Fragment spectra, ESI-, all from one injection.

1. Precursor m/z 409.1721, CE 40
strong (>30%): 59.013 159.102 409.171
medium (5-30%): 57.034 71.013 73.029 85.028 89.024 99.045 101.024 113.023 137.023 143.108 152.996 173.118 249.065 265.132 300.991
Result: Formula candidates: C18H25N4O7-, score 0.13. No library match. The spectrum may be mixed. tR 326 s.

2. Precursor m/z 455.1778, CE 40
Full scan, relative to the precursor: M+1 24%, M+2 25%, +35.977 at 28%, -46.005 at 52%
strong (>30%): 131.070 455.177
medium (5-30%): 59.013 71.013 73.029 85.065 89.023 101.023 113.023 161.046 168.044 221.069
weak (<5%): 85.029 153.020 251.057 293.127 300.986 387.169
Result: Neutral losses: C12H20O10 to 131.070. No formula scored well. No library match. tR 327 s.

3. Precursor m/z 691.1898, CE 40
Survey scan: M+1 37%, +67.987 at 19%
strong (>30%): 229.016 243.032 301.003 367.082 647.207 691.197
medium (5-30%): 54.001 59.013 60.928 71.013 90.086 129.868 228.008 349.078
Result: Neutral losses: C12H20O10 to 367.082. Best ion formula, uncertain: C30H34F3O15-. This ion alone may not settle the call. tR 327 s.

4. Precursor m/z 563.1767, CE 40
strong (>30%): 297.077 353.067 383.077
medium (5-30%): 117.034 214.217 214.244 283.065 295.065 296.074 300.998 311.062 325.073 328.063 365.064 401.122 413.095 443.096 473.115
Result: Best ion formula, uncertain: C27H31O13-. This ion alone may not settle the call. The spectrum may be mixed. tR 327 s.

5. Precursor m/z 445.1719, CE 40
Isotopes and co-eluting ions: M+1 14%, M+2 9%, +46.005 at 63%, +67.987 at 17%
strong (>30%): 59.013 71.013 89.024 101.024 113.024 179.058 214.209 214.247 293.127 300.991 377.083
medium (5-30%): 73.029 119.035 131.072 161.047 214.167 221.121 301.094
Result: Main product ions: 71.013 C3H3O2-, 59.013 C2H3O2-. The ion is C20H29O11-. tR 327 s.

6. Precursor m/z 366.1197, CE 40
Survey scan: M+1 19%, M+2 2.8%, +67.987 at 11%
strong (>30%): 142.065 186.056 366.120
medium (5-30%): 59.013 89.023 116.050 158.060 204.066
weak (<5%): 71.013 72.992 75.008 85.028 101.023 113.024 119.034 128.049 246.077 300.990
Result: Neutral losses: C6H10O5 to 204.066, C6H12O6 to 186.056. No formula scored well. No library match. tR 327 s.

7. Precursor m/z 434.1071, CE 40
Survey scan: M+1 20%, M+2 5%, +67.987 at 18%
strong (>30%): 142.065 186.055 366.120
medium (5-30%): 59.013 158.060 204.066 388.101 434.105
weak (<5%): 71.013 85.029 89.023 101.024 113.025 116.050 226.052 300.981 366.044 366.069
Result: The ion is C18H21NNaO10-. Likely class: Indoles and derivatives. This ion alone may not settle the call. tR 327 s.

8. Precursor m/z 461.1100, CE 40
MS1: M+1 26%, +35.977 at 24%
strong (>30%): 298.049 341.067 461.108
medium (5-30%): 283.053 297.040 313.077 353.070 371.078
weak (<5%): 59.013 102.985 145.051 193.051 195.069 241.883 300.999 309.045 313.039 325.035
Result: Best ion formula, uncertain: C22H21O11-. A better scan would help confirm this. tR 327 s.

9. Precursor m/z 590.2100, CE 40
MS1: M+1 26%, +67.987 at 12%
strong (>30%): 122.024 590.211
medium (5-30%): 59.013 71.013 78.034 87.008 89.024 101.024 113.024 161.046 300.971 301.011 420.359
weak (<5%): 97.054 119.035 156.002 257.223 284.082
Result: No formula scored well. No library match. tR 327 s.

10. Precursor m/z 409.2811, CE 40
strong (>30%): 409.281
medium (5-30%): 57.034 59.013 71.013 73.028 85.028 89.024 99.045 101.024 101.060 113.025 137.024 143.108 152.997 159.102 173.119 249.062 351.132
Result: Formula candidates: C20H41O8-, score 0.85; C21H37N4O4-, score 0.13. The first would be C20H42O8 as [M-H]-. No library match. The spectrum may be mixed. tR 328 s.

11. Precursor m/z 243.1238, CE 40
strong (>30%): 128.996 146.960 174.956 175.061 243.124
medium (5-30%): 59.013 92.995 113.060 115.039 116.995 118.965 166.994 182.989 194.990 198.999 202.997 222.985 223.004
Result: Neutral losses: C5H8 to 175.061. Best ion formula, uncertain: C12H19O5-. This ion alone may not settle the call. Much of the strong signal is not assigned to this ion. The spectrum may be mixed. tR 328 s.

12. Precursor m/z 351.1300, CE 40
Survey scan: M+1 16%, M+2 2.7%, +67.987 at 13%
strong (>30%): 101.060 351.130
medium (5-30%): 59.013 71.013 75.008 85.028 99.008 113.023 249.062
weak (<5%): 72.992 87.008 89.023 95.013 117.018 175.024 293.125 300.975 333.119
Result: Formula candidates: C15H19N4O6-, score 0.17. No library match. tR 328 s.

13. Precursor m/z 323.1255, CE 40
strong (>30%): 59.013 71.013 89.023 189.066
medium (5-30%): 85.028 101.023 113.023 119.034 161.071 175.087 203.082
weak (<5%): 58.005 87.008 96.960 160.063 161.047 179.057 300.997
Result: Formula candidates: C15H19N2O6-, score 0.74. The first would be C15H20N2O6 as [M-H]-. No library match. The spectrum may be mixed. tR 328 s.

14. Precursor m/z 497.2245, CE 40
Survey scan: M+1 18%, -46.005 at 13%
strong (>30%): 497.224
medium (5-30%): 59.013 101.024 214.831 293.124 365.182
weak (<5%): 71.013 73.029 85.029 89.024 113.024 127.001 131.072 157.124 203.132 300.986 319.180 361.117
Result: No formula scored well. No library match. tR 328 s.

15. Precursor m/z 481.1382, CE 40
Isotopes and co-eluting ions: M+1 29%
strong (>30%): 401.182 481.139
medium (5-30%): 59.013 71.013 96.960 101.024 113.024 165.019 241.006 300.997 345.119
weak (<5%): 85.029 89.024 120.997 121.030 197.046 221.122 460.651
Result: No formula scored well. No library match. tR 328 s.

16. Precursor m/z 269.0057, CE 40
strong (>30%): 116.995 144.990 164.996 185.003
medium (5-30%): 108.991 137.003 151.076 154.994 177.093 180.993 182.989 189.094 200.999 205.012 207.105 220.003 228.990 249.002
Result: Best ion formula, uncertain: C7H4F7O3-. The spectrum may be mixed. tR 328 s.

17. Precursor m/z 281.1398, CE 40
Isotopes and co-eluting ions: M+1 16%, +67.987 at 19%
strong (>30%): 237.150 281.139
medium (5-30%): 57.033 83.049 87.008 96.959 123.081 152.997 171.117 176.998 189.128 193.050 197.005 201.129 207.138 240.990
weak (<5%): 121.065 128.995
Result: Neutral losses: C2H2O3 to 207.138. No formula scored well. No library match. tR 328 s.

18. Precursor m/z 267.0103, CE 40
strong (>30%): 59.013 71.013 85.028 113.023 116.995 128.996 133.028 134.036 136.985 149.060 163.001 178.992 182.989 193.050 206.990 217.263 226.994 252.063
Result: No formula scored well. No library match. The spectrum may be mixed. tR 329 s.

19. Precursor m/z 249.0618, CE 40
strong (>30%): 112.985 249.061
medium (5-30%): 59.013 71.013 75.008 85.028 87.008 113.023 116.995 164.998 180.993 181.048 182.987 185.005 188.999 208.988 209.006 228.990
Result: Peaks explained: 113.023 C5H5O3-, 71.013 C3H3O2-, 59.013 C2H3O2-. C9H13O8-; most likely C9H14O8 as [M-H]-. No structure assigned. The spectrum may be mixed. tR 329 s.

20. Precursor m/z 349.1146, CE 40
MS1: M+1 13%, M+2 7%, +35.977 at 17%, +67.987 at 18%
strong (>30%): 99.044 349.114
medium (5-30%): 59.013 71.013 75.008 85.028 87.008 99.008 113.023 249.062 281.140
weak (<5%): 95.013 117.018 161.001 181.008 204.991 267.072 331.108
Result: Formula candidates: C15H25O5S2-, score 0.34. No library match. tR 329 s.

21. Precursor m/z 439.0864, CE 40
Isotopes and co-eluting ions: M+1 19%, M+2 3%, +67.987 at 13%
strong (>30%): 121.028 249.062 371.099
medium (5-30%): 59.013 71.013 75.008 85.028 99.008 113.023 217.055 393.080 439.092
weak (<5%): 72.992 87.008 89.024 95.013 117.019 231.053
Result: The ion is C17H20NaO12-. This ion alone may not settle the call. tR 329 s.

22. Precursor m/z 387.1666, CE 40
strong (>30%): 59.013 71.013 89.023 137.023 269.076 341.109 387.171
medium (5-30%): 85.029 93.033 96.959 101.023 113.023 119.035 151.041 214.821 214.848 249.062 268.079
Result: No formula scored well. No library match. The spectrum may be mixed. tR 329 s.

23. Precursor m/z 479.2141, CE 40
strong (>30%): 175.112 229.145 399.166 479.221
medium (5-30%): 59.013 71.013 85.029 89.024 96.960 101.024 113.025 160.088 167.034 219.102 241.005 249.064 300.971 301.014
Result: No formula scored well. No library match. The spectrum may be mixed. tR 329 s.

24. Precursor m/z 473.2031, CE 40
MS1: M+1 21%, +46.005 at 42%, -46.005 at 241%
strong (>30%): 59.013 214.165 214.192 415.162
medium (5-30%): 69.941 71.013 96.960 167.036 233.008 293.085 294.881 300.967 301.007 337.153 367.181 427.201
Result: Best ion formula, uncertain: C22H33O11-. tR 329 s.

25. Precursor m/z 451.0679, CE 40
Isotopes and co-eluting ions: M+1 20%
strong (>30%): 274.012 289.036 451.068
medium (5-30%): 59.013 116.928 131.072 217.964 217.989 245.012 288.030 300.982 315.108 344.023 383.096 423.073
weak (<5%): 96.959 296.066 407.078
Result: No formula scored well. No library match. tR 329 s.

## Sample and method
Source: Triticum aestivum
MS platform: Thermo Q Exactive HF-X Orbitrap
Study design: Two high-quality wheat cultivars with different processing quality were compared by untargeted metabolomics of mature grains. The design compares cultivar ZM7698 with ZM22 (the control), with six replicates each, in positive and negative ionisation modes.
This injection: method: negative polarity, C18; material: grain; extract: 80% methanol; strain: Zhengmai 7698; sample source: wheat grains
Data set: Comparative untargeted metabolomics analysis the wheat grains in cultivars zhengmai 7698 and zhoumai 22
